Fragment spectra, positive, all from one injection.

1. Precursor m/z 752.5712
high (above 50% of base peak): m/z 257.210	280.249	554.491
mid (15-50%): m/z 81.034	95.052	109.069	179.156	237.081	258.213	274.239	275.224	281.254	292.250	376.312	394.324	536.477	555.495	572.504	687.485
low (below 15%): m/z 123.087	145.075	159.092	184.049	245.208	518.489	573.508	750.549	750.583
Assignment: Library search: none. No confident formula. Small ions: 81.034 C5H5O+. tR 562 s.

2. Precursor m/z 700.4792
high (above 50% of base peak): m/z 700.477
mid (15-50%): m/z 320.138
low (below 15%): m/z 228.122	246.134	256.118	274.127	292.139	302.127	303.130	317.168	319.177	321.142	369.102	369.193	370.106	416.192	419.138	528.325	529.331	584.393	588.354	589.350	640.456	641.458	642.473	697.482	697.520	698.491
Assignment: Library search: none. No confident formula. Losses from the precursor: C2H4O2 to 640.456. tR 568 s.

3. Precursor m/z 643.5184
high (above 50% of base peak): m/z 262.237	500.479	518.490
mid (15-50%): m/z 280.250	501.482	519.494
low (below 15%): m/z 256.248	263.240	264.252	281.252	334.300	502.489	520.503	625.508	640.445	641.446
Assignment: Ion formula probably C36H72N2O5P+. Another ion of the same compound would help confirm this. tR 571 s.

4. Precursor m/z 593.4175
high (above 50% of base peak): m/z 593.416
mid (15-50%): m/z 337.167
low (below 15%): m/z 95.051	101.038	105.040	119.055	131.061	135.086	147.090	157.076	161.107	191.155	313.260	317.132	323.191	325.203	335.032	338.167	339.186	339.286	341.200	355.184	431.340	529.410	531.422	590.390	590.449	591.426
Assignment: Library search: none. No confident formula. Small ions: 161.107 C10H13N2+, 157.076 C10H9N2+, 131.061 C8H7N2+. tR 591 s.

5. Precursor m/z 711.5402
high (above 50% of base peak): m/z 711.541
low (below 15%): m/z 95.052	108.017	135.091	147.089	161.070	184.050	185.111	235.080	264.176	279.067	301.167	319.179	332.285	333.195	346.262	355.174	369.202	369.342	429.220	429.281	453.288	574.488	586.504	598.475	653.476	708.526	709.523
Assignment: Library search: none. No confident formula. Small ions: 135.091 C8H11N2+. tR 591 s.

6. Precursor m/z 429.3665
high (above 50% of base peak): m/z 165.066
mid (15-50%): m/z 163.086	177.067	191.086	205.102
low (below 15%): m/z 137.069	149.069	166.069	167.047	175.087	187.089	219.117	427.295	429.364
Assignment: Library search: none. No confident formula. tR 592 s.

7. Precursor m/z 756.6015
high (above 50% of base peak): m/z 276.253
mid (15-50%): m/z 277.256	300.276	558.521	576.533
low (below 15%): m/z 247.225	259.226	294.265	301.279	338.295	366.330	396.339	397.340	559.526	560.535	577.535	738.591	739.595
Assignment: Ion formula probably C43H82NO9+. This scan alone may not settle the call. tR 592 s.
Fragment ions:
- 577.535 = C41H69O+
- 576.533 = C37H70NO3+
- 396.339 = C28H44O+•
- 276.253 = C15H34NO3+
- 259.226 = C15H31O3+

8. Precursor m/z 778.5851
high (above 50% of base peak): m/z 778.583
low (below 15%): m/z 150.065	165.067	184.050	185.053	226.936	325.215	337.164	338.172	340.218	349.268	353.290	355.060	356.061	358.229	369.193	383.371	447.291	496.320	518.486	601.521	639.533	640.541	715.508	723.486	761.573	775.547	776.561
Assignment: Ion formula probably C43H81NNaO9+. Another ion of the same compound would help confirm this. tR 594 s.
Fragment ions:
- 778.583 = C43H81NNaO9+ precursor
- 601.521 = C39H69O4+
- 447.291 = C21H44NaO8+
- 358.229 = C26H30O+•
- 340.218 = C26H28+•
- 337.164 = C18H25O6+

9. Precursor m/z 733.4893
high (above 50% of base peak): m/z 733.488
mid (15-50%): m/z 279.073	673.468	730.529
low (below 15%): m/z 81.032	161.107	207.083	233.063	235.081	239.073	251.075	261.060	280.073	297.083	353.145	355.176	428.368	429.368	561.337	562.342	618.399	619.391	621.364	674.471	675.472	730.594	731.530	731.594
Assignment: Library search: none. No confident formula. Losses from the precursor: C2H4O2 to 673.468. Small ions: 161.107 C10H13N2+. tR 596 s.

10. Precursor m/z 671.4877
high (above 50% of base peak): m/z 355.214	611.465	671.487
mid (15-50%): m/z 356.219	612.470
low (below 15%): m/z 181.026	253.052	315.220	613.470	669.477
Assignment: Ion formula probably C39H68NaO7+. tR 600 s.

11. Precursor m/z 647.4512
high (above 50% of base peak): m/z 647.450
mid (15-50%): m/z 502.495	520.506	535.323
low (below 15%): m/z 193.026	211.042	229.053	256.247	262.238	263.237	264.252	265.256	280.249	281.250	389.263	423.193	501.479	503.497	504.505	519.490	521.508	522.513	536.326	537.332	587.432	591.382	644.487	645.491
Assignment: Ion formula probably C36H64NaO8+. This scan alone may not settle the call. tR 600 s.

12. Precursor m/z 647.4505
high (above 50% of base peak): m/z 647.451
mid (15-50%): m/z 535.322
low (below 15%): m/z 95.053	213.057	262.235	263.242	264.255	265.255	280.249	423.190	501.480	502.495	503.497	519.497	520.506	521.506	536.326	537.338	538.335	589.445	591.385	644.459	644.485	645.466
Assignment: Ion formula probably C36H64NaO8+. This scan alone may not settle the call. tR 602 s.

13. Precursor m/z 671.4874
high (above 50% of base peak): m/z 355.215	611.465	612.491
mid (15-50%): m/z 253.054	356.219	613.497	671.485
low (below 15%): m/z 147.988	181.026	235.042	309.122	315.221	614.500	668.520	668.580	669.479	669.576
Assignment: Tentatively Uvaricin, CCCCCCCCCCC(OC(C)=O)C1CCC(C2CCC(C(O)CCCCCCCCCCCCC3=CC(C)OC3=O)O2)O1 or a related isomer (C39H68O7, [M+Na]+). tR 602 s.

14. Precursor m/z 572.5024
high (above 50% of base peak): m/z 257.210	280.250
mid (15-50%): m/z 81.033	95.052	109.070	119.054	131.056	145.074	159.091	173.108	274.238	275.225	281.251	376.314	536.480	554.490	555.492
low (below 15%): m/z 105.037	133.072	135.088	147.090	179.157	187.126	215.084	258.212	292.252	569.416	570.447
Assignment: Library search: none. No confident formula. Losses from the precursor: H2O to 554.490, 2 H2O to 536.480. Small ions: 173.108 C11H13N2+, 81.033 C5H5O+. tR 603 s.

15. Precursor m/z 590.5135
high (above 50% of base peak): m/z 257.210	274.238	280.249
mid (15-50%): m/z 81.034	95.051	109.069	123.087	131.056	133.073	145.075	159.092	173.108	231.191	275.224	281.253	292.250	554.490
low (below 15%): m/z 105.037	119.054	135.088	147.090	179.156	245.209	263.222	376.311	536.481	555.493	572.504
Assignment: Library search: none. No confident formula. Losses from the precursor: 2 H2O to 554.490, 3 H2O to 536.481. Small ions: 81.034 C5H5O+. tR 603 s.

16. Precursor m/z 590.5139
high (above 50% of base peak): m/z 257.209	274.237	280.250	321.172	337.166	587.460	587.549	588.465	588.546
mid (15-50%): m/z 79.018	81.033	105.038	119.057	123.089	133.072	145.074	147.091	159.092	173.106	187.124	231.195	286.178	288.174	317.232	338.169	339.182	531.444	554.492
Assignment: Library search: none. No confident formula. Losses from the precursor: 2 H2O to 554.492. Small ions: 79.018 C5H3O+. tR 606 s.

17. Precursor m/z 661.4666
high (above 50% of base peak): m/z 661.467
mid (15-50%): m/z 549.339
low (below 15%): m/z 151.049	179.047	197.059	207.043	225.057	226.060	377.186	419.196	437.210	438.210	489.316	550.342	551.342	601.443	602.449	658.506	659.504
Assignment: Ion formula probably C37H66NaO8+. tR 610 s.

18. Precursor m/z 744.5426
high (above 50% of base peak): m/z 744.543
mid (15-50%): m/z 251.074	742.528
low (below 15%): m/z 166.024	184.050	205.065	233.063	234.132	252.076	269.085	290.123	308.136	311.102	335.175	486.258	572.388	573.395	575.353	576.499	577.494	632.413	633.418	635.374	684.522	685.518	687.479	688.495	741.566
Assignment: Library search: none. No confident formula. Losses from the precursor: C2H4O2 to 684.522. Small ions: 166.024 C6H4N3O3+. tR 610 s.

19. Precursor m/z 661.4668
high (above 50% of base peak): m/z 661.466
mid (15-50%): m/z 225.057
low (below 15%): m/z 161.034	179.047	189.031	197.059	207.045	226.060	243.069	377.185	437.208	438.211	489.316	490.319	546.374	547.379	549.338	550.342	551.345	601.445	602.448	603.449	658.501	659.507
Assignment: Ion formula probably C37H66NaO8+. tR 611 s.

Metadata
Organism or sample type: Sarcophyton trocheliophorum
MS platform: maXis
Study design: Soft coral Sarcophyton colonies were collected at many reef sites and extracted for untargeted LC-MS/MS metabolomics. The design allows comparison of chemistry between two species and between genetic clades of S. glaucum.
Preparation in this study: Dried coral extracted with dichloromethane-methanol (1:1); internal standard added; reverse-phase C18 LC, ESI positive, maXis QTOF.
Sample: latitude and longitude as deposited: 7.70 N, 134.56 E; extract: dichloromethane-methanol (1:1); method: C18 reverse phase, ESI positive, maXis; material: soft coral tissue, dried
Study: Sarcophyton coral samples from Palau
Keywords: coral
